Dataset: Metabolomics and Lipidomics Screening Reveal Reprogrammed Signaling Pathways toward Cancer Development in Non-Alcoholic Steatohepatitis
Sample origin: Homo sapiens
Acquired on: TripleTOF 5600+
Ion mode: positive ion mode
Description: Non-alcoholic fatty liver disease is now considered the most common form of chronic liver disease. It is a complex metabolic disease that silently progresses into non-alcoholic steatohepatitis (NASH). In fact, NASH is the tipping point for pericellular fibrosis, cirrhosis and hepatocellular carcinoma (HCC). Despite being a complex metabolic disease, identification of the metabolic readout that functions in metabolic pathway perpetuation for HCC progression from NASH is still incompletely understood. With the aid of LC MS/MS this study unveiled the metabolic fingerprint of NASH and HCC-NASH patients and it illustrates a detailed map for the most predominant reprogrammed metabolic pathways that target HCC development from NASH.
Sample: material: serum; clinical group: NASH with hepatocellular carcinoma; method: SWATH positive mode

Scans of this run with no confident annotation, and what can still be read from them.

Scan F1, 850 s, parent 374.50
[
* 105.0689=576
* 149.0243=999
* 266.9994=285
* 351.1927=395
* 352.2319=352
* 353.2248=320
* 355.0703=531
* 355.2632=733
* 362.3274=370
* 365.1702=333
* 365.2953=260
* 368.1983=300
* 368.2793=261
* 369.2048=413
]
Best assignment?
Likely siloxane background ion. A better scan would help confirm this. Estimated probability 0.93.

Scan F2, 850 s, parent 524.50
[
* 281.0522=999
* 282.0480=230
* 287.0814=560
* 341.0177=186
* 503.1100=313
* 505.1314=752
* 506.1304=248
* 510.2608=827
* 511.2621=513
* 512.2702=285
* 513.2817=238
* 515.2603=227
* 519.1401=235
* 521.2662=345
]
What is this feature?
Likely siloxane background ion. A better scan would help confirm this. Estimated probability 0.93.

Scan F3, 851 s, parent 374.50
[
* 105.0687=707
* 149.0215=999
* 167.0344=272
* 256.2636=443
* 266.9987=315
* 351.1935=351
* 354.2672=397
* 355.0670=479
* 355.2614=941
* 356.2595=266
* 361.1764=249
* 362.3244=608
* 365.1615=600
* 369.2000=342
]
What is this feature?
Likely siloxane background ion. A better scan would help confirm this. Estimated probability 0.93.

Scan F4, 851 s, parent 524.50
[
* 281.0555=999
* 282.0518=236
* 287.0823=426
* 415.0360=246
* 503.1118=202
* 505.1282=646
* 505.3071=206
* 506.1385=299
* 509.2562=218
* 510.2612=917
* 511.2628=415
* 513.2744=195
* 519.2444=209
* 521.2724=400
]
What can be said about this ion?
Likely siloxane background ion. A better scan would help confirm this. Estimated probability 0.93.

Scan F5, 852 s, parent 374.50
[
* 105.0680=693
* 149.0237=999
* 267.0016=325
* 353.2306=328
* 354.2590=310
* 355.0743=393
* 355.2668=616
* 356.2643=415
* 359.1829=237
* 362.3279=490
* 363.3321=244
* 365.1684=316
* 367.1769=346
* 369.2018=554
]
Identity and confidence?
Likely siloxane background ion. A better scan would help confirm this. Estimated probability 0.93.

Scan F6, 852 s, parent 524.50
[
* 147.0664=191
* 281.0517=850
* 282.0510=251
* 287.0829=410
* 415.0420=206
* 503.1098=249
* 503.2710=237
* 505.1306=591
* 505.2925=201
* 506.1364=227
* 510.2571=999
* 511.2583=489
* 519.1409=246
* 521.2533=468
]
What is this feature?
Likely siloxane background ion. A better scan would help confirm this. Estimated probability 0.93.

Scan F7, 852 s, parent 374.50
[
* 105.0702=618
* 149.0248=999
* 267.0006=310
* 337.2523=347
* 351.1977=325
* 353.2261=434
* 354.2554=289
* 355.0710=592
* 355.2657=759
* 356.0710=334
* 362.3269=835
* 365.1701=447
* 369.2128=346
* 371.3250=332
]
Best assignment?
Likely siloxane background ion. A better scan would help confirm this. Estimated probability 0.93.

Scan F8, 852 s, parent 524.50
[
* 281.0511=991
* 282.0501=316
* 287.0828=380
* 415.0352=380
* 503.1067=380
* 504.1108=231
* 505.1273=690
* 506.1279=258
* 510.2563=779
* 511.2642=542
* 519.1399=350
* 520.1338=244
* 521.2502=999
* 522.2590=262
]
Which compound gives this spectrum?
Likely siloxane background ion. A better scan would help confirm this. Estimated probability 0.93.

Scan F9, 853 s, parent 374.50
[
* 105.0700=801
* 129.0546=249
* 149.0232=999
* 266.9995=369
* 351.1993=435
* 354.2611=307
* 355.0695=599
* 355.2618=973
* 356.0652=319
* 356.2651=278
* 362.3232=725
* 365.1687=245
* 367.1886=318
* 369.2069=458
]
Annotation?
Likely siloxane background ion. A better scan would help confirm this. Estimated probability 0.93.

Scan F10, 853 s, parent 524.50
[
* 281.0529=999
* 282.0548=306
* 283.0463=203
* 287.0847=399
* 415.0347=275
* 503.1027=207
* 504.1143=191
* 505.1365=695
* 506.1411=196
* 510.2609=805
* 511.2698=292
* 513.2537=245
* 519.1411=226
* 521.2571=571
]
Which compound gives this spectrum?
Likely siloxane background ion. A better scan would help confirm this. Estimated probability 0.93.

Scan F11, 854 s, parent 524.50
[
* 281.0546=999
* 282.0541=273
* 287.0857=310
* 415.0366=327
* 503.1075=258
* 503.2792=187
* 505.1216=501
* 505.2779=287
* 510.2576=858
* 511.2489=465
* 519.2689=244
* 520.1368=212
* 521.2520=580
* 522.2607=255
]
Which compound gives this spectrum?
Likely siloxane background ion. A better scan would help confirm this. Estimated probability 0.93.

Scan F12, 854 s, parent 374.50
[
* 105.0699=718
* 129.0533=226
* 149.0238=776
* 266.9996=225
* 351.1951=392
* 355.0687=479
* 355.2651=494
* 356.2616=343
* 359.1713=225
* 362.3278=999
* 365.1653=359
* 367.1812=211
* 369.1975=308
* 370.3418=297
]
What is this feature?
Likely siloxane background ion. A better scan would help confirm this. Estimated probability 0.93.

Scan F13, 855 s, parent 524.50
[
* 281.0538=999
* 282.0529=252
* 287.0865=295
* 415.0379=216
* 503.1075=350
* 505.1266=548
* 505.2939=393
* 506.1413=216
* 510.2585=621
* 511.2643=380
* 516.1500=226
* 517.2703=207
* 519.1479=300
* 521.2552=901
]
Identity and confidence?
Likely siloxane background ion. A better scan would help confirm this. Estimated probability 0.93.

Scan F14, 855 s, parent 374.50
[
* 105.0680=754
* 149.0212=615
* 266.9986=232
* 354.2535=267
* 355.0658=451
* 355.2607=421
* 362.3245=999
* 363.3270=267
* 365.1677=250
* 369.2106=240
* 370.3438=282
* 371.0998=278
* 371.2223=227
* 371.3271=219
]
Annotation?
Likely siloxane background ion. A better scan would help confirm this. Estimated probability 0.93.

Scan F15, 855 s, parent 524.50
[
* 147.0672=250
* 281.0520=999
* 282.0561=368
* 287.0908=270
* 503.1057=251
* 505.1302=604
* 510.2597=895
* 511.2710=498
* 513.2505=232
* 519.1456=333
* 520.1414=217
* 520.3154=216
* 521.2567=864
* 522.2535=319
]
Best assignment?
Likely siloxane background ion. A better scan would help confirm this. Estimated probability 0.93.

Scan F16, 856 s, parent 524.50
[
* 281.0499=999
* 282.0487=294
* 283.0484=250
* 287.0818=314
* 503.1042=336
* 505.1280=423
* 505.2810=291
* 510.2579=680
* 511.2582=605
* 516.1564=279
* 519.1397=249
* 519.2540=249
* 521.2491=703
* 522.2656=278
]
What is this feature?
Likely siloxane background ion. A better scan would help confirm this. Estimated probability 0.93.

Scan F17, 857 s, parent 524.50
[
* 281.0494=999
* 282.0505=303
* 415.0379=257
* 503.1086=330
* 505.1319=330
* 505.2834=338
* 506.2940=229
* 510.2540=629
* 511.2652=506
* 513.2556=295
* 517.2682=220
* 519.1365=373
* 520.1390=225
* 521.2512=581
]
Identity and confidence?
Likely siloxane background ion. A better scan would help confirm this. Estimated probability 0.93.

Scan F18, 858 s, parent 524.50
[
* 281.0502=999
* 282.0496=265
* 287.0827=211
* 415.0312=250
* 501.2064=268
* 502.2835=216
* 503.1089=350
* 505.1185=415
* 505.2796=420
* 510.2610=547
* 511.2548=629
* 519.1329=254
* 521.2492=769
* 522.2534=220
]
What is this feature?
Likely siloxane background ion. A better scan would help confirm this. Estimated probability 0.93.

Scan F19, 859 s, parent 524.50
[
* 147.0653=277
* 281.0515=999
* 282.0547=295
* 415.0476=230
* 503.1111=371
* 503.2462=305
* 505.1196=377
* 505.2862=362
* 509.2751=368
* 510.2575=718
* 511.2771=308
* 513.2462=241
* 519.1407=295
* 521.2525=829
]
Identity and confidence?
Likely siloxane background ion. A better scan would help confirm this. Estimated probability 0.93.

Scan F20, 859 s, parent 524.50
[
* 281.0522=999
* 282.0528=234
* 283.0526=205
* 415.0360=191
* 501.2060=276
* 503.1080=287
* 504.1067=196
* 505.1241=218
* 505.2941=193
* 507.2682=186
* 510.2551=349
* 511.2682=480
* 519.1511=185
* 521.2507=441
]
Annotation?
Likely siloxane background ion. A better scan would help confirm this. Estimated probability 0.93.

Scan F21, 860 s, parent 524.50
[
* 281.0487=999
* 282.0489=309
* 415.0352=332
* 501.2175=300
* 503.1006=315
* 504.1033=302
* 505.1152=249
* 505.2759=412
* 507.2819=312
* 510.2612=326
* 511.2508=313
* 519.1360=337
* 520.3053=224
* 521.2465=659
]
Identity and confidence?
Likely siloxane background ion. A better scan would help confirm this. Estimated probability 0.93.

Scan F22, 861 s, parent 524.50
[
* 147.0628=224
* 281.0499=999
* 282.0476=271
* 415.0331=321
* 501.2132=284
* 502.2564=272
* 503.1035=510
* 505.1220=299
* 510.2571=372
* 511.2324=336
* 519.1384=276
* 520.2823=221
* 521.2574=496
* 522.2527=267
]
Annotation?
Likely siloxane background ion. A better scan would help confirm this. Estimated probability 0.93.

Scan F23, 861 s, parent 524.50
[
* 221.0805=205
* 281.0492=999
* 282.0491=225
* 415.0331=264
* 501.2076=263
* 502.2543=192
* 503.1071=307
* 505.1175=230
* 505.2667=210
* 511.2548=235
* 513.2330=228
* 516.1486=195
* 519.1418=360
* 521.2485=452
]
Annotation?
Likely siloxane background ion. A better scan would help confirm this. Estimated probability 0.93.

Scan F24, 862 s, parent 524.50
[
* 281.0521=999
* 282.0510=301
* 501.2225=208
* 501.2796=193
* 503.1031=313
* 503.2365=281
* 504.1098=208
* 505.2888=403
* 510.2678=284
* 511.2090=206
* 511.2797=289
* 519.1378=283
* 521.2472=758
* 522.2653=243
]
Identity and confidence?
Likely siloxane background ion. A better scan would help confirm this. Estimated probability 0.93.

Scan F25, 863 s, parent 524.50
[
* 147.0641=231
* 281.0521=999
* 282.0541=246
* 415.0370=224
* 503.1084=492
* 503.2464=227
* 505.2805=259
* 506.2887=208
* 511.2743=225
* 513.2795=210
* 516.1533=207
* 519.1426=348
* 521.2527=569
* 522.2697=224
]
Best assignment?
Likely siloxane background ion. A better scan would help confirm this. Estimated probability 0.93.

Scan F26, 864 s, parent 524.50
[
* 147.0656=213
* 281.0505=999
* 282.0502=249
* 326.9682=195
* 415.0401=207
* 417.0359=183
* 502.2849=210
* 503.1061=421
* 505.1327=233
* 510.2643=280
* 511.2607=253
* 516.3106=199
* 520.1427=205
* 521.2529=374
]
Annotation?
Likely siloxane background ion. A better scan would help confirm this. Estimated probability 0.93.

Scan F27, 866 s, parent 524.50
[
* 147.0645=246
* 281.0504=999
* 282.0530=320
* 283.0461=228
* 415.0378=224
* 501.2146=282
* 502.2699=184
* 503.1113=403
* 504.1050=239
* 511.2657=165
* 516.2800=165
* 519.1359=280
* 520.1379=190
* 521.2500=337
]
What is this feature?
Likely siloxane background ion. A better scan would help confirm this. Estimated probability 0.93.

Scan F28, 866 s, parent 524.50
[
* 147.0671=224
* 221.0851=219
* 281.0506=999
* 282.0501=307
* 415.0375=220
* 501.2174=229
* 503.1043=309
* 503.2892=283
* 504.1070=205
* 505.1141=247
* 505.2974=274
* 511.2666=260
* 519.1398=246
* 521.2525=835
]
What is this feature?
Likely siloxane background ion. A better scan would help confirm this. Estimated probability 0.93.

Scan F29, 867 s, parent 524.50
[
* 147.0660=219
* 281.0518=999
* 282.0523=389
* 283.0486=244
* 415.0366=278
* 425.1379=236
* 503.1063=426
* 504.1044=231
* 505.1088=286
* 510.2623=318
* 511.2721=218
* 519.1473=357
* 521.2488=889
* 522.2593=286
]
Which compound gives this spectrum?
Likely siloxane background ion. A better scan would help confirm this. Estimated probability 0.93.
